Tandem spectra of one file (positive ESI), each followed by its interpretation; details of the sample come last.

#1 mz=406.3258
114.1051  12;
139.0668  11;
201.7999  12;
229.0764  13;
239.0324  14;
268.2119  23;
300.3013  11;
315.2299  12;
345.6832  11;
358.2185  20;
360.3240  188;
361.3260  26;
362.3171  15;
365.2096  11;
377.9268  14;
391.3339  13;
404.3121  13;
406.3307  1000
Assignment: Ion formula probably C25H44NO3+. This scan alone may not settle the call. RT 482 s.
Chance of each structure for C25H43NO3 [M+H]+: 2-amino-3-(4-hexadecoxyphenyl)propanoic acid, CCCCCCCCCCCCCCCCOc1ccc(CC(N)C(=O)O)cc1, p=11%; 2-(hexadecylamino)-3-(4-hydroxyphenyl)propanoic acid, CCCCCCCCCCCCCCCCNC(Cc1ccc(O)cc1)C(=O)O, p=7%; other, p=82%
Peak formulas, by exact mass: 360.3240 = C24H42NO+ (CH2O2 lost); 406.3307 = precursor

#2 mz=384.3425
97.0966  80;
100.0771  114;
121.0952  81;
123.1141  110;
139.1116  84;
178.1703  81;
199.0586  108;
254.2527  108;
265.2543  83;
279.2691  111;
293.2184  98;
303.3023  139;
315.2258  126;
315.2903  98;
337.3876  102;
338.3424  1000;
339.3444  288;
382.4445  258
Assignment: Ion formula probably C23H46NO3+. This scan alone may not settle the call. RT 485 s.
Peak formulas, by exact mass: 100.0771 = C5H10NO+; 139.1116 = C9H15O+; 265.2543 = C18H33O+; 279.2691 = C19H35O+; 303.3023 = C22H39+ (CH7NO3 lost); 315.2903 = C19H39O3+ (C4H7N lost); 338.3424 = C22H44NO+ (CH2O2 lost)

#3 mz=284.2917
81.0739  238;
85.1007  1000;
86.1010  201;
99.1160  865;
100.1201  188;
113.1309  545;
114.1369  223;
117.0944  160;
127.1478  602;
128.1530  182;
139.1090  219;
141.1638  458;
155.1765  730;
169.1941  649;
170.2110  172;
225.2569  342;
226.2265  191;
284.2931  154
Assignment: Ion formula probably C18H38NO+. This scan alone may not settle the call. RT 496 s.
Peak formulas, by exact mass: 85.1007 = C6H13+; 99.1160 = C7H15+; 113.1309 = C8H17+; 127.1478 = C9H19+; 141.1638 = C10H21+; 169.1941 = C12H25+; 225.2569 = C16H33+ (C2H5NO lost); 284.2931 = precursor

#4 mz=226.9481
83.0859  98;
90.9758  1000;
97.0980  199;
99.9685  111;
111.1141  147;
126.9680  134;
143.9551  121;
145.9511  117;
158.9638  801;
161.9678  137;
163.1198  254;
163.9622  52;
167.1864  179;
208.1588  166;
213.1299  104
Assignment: Likely salt cluster ion: C3HO4F3Na3+. This scan alone may not settle the call. RT 502 s.

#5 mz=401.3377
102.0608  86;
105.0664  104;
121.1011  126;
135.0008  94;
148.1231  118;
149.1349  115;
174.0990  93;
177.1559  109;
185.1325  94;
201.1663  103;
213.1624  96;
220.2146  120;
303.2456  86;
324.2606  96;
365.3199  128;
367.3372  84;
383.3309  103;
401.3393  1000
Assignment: Ion formula probably C27H45O2+. This scan alone may not settle the call. RT 506 s.

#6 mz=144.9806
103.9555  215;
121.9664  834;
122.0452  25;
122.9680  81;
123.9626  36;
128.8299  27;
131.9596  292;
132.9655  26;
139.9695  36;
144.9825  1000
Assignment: Reads as inorganic or metal-containing ion. RT 510 s.

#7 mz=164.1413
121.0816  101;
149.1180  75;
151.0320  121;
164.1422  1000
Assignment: Ion formula probably C11H18N+. This scan alone may not settle the call. RT 515 s.

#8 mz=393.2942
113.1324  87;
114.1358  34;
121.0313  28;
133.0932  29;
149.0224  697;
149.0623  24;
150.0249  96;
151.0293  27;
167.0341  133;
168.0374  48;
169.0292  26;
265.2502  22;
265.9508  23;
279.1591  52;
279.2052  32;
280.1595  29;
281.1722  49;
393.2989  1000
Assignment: C22H42NaO4+; most likely C22H42O4 as [M+Na]+. No structure assigned. RT 520 s.

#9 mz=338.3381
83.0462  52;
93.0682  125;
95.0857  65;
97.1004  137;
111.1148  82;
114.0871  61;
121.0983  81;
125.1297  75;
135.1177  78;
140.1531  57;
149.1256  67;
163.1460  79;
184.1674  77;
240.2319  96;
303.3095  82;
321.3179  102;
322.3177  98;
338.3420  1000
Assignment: Composition C22H44NO+; not identified further. This scan alone may not settle the call. RT 525 s.

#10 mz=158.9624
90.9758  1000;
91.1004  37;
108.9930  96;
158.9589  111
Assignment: Reads as inorganic or metal-containing ion. This scan alone may not settle the call. RT 540 s.

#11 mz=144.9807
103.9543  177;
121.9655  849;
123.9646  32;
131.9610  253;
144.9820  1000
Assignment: Reads as inorganic or metal-containing ion. RT 545 s.

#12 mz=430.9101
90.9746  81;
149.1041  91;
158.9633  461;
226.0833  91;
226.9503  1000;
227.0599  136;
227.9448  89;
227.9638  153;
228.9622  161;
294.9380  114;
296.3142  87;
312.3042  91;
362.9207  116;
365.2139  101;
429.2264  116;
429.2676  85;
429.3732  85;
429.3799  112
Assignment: Reads as inorganic or metal-containing ion. This scan alone may not settle the call. RT 568 s.

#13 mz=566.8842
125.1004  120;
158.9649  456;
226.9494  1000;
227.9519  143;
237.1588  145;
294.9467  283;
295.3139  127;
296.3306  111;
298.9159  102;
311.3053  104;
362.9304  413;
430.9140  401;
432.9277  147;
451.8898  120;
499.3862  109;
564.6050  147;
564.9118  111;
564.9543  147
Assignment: Reads as inorganic or metal-containing ion. This scan alone may not settle the call. RT 583 s.

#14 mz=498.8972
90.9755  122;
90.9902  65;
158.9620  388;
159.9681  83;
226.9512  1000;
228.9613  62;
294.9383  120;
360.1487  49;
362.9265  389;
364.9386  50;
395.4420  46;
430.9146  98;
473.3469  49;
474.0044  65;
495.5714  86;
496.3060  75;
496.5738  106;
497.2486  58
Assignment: Reads as inorganic or metal-containing ion. RT 591 s.

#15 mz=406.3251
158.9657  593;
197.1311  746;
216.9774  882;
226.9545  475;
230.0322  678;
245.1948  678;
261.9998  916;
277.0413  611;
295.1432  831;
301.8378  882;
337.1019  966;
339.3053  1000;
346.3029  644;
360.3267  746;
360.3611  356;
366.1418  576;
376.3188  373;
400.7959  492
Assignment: Ion formula probably C25H44NO3+. This scan alone may not settle the call. Much of the strong signal is not assigned to this ion. RT 596 s.

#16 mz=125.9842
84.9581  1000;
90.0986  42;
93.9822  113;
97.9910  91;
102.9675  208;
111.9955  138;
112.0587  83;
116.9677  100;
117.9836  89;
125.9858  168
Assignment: Likely calcium adduct ion: CaC3H4NO2+. This scan alone may not settle the call. RT 598 s.

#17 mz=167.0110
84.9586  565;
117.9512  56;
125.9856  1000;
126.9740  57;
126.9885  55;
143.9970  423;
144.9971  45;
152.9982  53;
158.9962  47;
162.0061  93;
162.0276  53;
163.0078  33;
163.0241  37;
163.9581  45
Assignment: Likely calcium adduct ion: CaC5H7N2O2+. This scan alone may not settle the call. RT 598 s.

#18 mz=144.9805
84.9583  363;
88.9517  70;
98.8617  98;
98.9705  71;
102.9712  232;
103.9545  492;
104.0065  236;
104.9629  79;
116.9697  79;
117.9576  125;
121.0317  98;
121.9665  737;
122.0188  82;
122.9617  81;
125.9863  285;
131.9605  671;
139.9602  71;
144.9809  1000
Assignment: Reads as inorganic or metal-containing ion. This scan alone may not settle the call. RT 600 s.

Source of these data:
Sample origin: Homo sapiens
Mass spectrometer: maXis
Time: 4 months after first collection (Time2)
Method: maXis Impact, ESI positive
Material: hand skin swab
Extract: ethanol-water (1:1)
Study: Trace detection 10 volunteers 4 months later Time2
